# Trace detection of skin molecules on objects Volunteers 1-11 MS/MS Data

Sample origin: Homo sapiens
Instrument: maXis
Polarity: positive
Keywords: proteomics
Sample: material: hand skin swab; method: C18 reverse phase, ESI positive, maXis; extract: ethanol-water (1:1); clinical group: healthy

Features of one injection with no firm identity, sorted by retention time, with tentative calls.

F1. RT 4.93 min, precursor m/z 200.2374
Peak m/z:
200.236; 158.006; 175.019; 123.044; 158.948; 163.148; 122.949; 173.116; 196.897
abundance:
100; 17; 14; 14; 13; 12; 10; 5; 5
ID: Tentative composition C13H30N+. This scan alone may not settle the call.

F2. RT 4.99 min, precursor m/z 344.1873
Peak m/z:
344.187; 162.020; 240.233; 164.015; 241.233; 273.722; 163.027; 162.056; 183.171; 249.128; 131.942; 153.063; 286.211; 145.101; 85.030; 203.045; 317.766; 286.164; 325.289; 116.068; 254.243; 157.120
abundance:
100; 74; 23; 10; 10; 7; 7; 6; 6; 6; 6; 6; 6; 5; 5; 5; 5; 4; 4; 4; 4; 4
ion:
precursor; C3H9NNaO3S+ (loss of C12H22O); C15H30NO+ (loss of HNaO3S); -; -; -; -; -; -; -; -; -; -; C11H13+ (loss of C4H18NNaO4S); -; -; -; -; -; -; -; -
ID: [M+Na]+ of C15H31NO4S; a weak lead is 2-[dodecanoyl(methyl)amino]ethanesulfonic acid, CCCCCCCCCCCC(=O)N(C)CCS(=O)(=O)O or something close to it. This scan alone may not settle the call. (p = 0.60).
Chance of each structure for C15H31NO4S [M+Na]+: 0.60 2-[dodecanoyl(methyl)amino]ethanesulfonic acid, CCCCCCCCCCCC(=O)N(C)CCS(=O)(=O)O; 0.40 none of these

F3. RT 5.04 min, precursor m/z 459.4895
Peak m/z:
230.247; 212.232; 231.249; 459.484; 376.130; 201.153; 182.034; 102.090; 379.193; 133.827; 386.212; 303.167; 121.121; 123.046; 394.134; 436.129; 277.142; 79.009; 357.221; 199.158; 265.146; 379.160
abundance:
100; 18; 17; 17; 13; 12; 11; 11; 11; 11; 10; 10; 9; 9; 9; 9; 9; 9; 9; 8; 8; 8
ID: Tentative composition C28H63N2O2+. This scan alone may not settle the call.

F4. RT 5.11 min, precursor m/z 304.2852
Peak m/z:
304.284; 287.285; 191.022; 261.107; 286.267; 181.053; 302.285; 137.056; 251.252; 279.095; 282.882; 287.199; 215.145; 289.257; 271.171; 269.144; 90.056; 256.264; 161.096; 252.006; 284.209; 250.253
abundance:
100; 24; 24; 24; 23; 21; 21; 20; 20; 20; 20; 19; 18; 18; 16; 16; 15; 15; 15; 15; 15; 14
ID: Tentative composition C17H38NO3+. This scan alone may not settle the call. Some main peaks are unassigned, so the spectrum may be mixed.

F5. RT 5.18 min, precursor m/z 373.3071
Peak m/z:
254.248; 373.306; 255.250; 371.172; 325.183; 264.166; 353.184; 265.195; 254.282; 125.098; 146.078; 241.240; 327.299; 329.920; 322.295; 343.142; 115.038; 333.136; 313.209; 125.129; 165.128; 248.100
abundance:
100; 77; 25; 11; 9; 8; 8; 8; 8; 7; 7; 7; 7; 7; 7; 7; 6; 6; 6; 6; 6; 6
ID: Candidate ion formulas, none certain: C20H41N2O4+, score 0.17.

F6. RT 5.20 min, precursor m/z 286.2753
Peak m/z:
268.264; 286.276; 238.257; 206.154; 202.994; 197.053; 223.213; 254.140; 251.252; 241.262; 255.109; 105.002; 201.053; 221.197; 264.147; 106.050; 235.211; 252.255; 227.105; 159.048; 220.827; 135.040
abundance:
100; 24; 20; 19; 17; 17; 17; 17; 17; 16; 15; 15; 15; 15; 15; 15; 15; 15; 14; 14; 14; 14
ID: Tentative composition C17H36NO2+. Some main peaks are unassigned, so the spectrum may be mixed.

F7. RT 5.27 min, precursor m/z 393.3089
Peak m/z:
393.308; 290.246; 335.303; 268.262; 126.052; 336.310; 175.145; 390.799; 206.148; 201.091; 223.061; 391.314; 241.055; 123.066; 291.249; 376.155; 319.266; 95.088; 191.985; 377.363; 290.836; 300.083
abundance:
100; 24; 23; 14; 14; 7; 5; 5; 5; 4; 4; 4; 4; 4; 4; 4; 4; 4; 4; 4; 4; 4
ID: Tentative composition C21H42N2NaO3+. This scan alone may not settle the call.

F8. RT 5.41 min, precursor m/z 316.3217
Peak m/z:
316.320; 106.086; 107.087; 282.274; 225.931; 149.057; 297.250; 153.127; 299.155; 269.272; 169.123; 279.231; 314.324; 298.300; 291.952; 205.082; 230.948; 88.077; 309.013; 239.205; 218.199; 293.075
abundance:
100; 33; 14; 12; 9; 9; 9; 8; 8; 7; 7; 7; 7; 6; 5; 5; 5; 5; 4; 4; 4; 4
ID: Tentative composition C19H42NO2+. This scan alone may not settle the call.
